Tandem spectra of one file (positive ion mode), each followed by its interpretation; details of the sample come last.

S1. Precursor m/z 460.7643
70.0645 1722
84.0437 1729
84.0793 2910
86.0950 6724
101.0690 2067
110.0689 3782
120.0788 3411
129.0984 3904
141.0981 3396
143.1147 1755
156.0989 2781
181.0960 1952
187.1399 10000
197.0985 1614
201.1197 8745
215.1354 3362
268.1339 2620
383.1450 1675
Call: By mass alone: 101.0690 C4H9N2O+, 86.0950 C5H12N+, 84.0793 C5H10N+, 84.0437 C4H6NO+, 70.0645 C4H8N+. Often a marker: 86.0950 (leucine or isoleucine immonium), 84.0793 (lysine or pipecolate immonium), 84.0437 (glutamate or glutamine fragment); isomers are possible. Elutes at 3.6 min.

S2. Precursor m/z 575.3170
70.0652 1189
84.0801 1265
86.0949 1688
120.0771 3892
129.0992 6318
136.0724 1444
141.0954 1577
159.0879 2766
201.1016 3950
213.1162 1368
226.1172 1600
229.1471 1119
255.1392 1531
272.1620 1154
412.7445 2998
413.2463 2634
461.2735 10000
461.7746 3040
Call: By mass alone: 86.0949 C5H12N+, 84.0801 C5H10N+, 70.0652 C4H8N+. Often a marker: 86.0949 (leucine or isoleucine immonium); isomers are possible. Elutes at 3.8 min.

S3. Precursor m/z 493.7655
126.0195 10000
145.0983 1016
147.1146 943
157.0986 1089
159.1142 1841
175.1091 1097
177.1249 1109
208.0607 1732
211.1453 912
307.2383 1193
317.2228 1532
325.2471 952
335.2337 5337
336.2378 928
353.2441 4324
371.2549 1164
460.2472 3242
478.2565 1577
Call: By mass alone: 147.1146 C11H15+. Elutes at 4.1 min.

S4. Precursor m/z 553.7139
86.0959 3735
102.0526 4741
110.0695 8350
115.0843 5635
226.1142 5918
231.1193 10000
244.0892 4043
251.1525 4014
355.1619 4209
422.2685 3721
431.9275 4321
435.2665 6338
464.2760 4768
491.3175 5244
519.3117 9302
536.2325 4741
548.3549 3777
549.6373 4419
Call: By mass alone: 115.0843 C5H11N2O+, 110.0695 C5H8N3+, 86.0959 C5H12N+. Often a marker: 110.0695 (histidine immonium), 86.0959 (leucine or isoleucine immonium); isomers are possible. Elutes at 4.5 min.

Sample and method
Species: Mus musculus
Instrument: impact
Sample: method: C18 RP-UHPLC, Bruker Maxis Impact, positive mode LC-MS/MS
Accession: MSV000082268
